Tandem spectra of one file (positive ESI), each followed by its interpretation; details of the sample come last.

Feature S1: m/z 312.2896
79.0546 174 C6H7+
81.0702 289 C6H9+
83.0859 182 C6H11+
86.0603 755 C4H8NO+
91.0544 115 C7H7+
93.0701 118 C7H9+
95.0857 338 C7H11+
97.1014 116 C7H13+
105.0701 123 C8H9+
107.0857 94 C8H11+
109.1015 177 C8H13+
119.0858 84 C9H11+
121.1014 78 C9H13+
133.1014 99 C10H13+
147.1173 101 C11H15+
264.2690 126 C18H34N+ (loss of CH4O2)
276.2689 104 C19H34N+ (loss of 2 H2O)
294.2793 999 C19H36NO+ (loss of H2O)
ID: A weak lead: SPB 19:2;O2, C19H37NO2, [M+H]+. RT = 10.0 min

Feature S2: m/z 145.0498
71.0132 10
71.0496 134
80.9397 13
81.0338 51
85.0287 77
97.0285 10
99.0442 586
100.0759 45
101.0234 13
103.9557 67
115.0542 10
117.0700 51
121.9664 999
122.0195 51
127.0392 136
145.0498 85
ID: The ion is C6H9O4+. Much of the strong signal is not assigned to this ion. RT = 10.0 min

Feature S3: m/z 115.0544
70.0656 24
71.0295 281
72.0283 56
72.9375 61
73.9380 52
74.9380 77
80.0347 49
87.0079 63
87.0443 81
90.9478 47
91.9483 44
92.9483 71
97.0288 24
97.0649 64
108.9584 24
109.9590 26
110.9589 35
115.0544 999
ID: Ion formula probably C9H7+. Possibly formed in the source. RT = 10.0 min

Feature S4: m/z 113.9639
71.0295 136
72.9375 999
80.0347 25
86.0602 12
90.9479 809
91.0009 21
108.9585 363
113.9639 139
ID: Likely iron adduct ion: FeC2H4NO+. RT = 10.1 min

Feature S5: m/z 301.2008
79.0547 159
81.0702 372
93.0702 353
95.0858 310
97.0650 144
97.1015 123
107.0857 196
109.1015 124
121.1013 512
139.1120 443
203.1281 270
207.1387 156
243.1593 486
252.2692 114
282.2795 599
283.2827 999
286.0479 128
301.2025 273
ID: Fragments with one fitting formula: 139.1120 C9H15O+, 121.1013 C9H13+, 109.1015 C8H13+, 107.0857 C8H11+, 97.1015 C7H13+, 97.0650 C6H9O+, 95.0858 C7H11+, 93.0702 C7H9+, 81.0702 C6H9+, 79.0547 C6H7+. Formula: undetermined. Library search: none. RT = 10.1 min

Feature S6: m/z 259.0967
83.0856 38
93.0701 18 C7H9+
97.0649 21 C6H9O+
97.1014 26
119.0852 20 C9H11+
131.0859 19 C10H11+
157.1012 26 C12H13+
159.1166 18 C12H15+ (loss of C3O4)
171.0384 21
203.0704 104 C12H11O3+ (loss of C3H4O)
213.0912 24 C14H13O2+ (loss of CH2O2)
231.1021 140 C14H15O3+ (loss of CO)
240.2690 144
241.0858 69 C15H13O3+ (loss of H2O)
241.1231 13
241.2720 105
244.0727 52 C14H12O4+•
259.0966 999 C15H15O4+ precursor
ID: Likely formula C15H14O4 ([M+H]+, ion C15H15O4+). RT = 10.1 min.
Structure candidates for C15H14O4 [M+H]+, most likely first: Thespesone, CC1=C(O)c2c(c(C)cc3c2C(C)CO3)C(=O)C1=O (40%); CC1=C2OCC(C)c3c(O)cc(C)c(c32)C(=O)C1=O (10%); 8-hydroxy-2,2,4,7-tetramethylnaphtho[1,2-b]oxete-5,6-dione, CC1=C(O)c2c3c(cc(C)c2C(=O)C1=O)C(C)(C)O3 (7%); 8-hydroxy-1,1,4,7-tetramethylnaphtho[6,5-b]oxete-5,6-dione, CC1=C(O)c2c(c(C)cc3c2C(C)(C)O3)C(=O)C1=O (6%); CC1=C2OCC(C)c3cc(O)c(C)c(c32)C(=O)C1=O (6%); other (31%)

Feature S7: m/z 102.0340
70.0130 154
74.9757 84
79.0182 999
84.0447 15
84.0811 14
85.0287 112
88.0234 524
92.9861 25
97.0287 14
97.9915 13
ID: Formula: undetermined. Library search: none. RT = 10.2 min

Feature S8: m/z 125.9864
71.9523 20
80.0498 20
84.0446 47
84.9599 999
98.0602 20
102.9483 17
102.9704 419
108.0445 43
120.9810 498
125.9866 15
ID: Likely calcium adduct ion: CaC3H4NO2+. RT = 10.3 min

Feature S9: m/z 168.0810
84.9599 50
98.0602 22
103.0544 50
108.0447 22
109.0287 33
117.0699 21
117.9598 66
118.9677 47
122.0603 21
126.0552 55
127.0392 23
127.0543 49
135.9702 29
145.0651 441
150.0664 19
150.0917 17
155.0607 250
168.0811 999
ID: Ion formula probably C12H10N+. This ion alone may not settle the call. RT = 10.3 min

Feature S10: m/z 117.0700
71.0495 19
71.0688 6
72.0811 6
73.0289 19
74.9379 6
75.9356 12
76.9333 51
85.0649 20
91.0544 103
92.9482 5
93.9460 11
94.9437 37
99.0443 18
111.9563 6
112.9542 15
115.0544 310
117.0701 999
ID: The ion is C9H9+. RT = 10.3 min

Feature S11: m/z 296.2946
79.0546 48 C6H7+
81.0702 83 C6H9+
82.0654 45 C5H8N+
83.0859 67 C6H11+
93.0699 53 C7H9+
95.0857 83 C7H11+
97.1014 44 C7H13+
107.0853 20 C8H11+
121.1012 19 C9H13+
133.0653 65
189.0438 19
227.0601 87
245.0703 76
266.2850 139 C18H36N+ (loss of CH2O)
273.1011 146
278.2840 106 C19H36N+ (loss of H2O)
291.1114 50
296.2947 999 C19H38NO+ precursor
ID: The ion is C19H38NO+. RT = 10.3 min

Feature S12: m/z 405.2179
97.0286 82 C5H5O2+
265.1331 29
293.0920 162 C17H13N2O3+
293.1282 74 C18H17N2O2+
294.0999 165 C17H14N2O3+•
295.1067 45
303.1115 30
304.0965 129 C19H14NO3+
305.1277 49 C19H17N2O2+
306.0991 30
307.1075 84 C18H15N2O3+ (loss of C7H14)
320.1146 58
321.1237 766 C19H17N2O3+ (loss of C6H12)
322.1316 430 C19H18N2O3+•
335.1392 203 C20H19N2O3+ (loss of C5H10)
336.1470 999 C20H20N2O3+•
337.1549 284 C20H21N2O3+ (loss of C5H8)
405.2213 213 C25H29N2O3+ precursor
ID: Ion formula probably C25H29N2O3+. RT = 10.4 min

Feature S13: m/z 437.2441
123.0419 37
123.0809 34
201.1268 36
229.1224 196 C15H17O2+
293.0921 155 C17H13N2O3+
293.1298 75 C18H17N2O2+
294.0992 173 C17H14N2O3+•
295.1082 42 C17H15N2O3+
304.0965 140
305.1284 42 C19H17N2O2+
307.1076 77 C18H15N2O3+
321.1237 664 C19H17N2O3+
322.1310 474 C19H18N2O3+•
335.1393 221 C20H19N2O3+
336.1470 999 C20H20N2O3+•
337.1550 557 C20H21N2O3+
395.1580 39
405.2190 205 C25H29N2O3+ (loss of CH4O)
ID: Likely formula C26H32N2O4 ([M+H]+, ion C26H33N2O4+). RT = 10.4 min

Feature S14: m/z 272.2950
71.0860 27
83.0858 116 C6H11+
85.1013 19
97.1014 99 C7H13+
111.0443 17
111.1169 20
240.2694 15
254.2845 999 C17H36N+ (loss of H2O)
272.2948 144 C17H38NO+ precursor
ID: A weak lead: SPB 17:0;O, C17H37NO, [M+H]+. RT = 10.4 min

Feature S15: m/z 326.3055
79.0545 97 C6H7+
81.0701 143 C6H9+
82.0654 55 C5H8N+
83.0857 79 C6H11+
86.0602 33
91.0543 60 C7H7+
93.0700 74 C7H9+
94.0654 33
95.0857 132 C7H11+
97.1014 47 C7H13+
105.0699 44 C8H9+
107.0858 43 C8H11+
109.1013 41 C8H13+
119.0855 38
121.1012 53 C9H13+
278.2842 97 C19H36N+ (loss of CH4O2)
290.2843 53 C20H36N+ (loss of 2 H2O)
308.2946 999 C20H38NO+ (loss of H2O)
ID: A weak lead: SPB 20:2;O2, C20H39NO2, [M+H]+. RT = 10.4 min

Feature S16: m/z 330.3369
70.0656 60 C4H8N+
71.0860 19 C5H11+
74.0605 33 C3H8NO+
81.0702 26 C6H9+
88.0759 122 C4H10NO+
102.0914 34 C5H12NO+
106.0864 64 C4H12NO2+
115.0392 54
123.1173 24 C9H15+
190.0710 11
208.0526 51
254.0581 23
269.0806 72
312.3261 71 C20H42NO+ (loss of H2O)
315.0506 11
315.0860 185
316.0900 16
330.3373 999 C20H44NO2+ precursor
ID: Likely formula C20H43NO2 ([M+H]+, ion C20H44NO2+). RT = 10.5 min.
Structure candidates, most likely first: 2-[hexadecyl(2-hydroxyethyl)amino]ethanol, CCCCCCCCCCCCCCCCN(CCO)CCO as [M+H]+ (32%); eicosanoate, CCCCCCCCCCCCCCCCCCCC(=O)O as [M+NH4]+ (6%); other (62%)

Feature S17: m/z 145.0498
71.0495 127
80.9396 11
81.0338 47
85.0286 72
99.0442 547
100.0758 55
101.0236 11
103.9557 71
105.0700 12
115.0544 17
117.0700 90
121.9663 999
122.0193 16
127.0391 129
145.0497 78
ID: The ion is C6H9O4+. Much of the strong signal is not assigned to this ion. RT = 10.5 min

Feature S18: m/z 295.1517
79.0544 53 C6H7+
81.0702 109 C6H9+
93.0701 65 C7H9+
95.0857 97 C7H11+
105.0702 43 C8H9+
107.0856 73 C8H11+
109.0652 42 C7H9O+
109.1012 80 C8H13+
121.1015 60 C9H13+
123.0425 68 C5H8NaO2+
123.0806 61 C8H11O+
123.1172 41 C9H15+
133.1015 50 C10H13+
135.1171 50 C10H15+
207.0996 59 C10H16NaO3+ (loss of C4H8O2)
237.1099 56 C11H18NaO4+ (loss of C3H6O)
277.2161 98
295.1516 999 C14H24NaO5+ precursor
ID: Ion formula probably C14H24NaO5+. RT = 10.5 min

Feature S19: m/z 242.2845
71.0859 240 C5H11+
85.1014 176 C6H13+
242.2847 999 C16H36N+ precursor
ID: The ion is C16H36N+. RT = 10.5 min

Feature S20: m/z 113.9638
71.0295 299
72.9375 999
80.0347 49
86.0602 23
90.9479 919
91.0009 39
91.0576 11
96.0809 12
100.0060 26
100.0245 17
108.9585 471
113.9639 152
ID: Likely iron adduct ion: FeC2H4NO+. RT = 10.5 min

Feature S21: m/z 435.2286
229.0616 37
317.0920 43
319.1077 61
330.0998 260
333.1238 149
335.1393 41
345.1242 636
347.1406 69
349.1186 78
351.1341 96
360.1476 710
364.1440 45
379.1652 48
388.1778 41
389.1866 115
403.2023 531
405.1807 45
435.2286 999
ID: Losses from the precursor: CH4O to 403.2023, C2H6O to 389.1866. Formula: undetermined. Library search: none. RT = 10.5 min

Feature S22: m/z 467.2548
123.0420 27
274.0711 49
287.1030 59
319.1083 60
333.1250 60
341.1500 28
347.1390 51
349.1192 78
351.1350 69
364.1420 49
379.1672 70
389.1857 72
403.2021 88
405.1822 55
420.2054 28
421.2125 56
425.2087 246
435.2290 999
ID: Losses from the precursor: CH4O to 435.2290, C3H6 to 425.2087. Formula: undetermined. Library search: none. RT = 10.6 min

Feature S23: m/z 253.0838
79.0544 49 C6H7+
81.0701 55 C6H9+
83.0857 50 C6H11+
93.0701 65 C7H9+
95.0858 97 C7H11+
107.0856 86 C8H11+
109.0649 77 C7H9O+
109.1012 136
119.0857 62 C9H11+
121.1014 74
123.0806 63 C8H11O+
133.1015 59 C10H13+
137.0960 84
149.1329 97
159.1170 52
195.1002 65
235.1695 54
253.0838 999 C14H14NaO3+ precursor
ID: The ion is C14H14NaO3+. This ion alone may not settle the call. RT = 10.6 min

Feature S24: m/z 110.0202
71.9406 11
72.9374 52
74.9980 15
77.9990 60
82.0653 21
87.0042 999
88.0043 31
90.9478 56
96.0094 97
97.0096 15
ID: Likely magnesium adduct ion: MgC2H4N3O+. RT = 10.6 min

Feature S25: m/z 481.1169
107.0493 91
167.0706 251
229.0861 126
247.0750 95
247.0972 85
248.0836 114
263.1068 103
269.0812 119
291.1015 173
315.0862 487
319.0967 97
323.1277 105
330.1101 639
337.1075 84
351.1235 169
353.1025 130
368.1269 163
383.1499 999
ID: Reads as metal adduct ion. RT = 10.6 min

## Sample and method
Source given for the study: Solanum lycopersicum
Mass spectrometer: Q Exactive
Study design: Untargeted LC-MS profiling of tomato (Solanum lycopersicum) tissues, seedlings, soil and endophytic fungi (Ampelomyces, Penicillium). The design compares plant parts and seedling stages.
Extract: methanol-water (1:1)
Method: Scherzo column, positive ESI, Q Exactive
Material: soil
Data set: Tomato Endophyte Positive Mode
Tags: Tomato, Endophyte
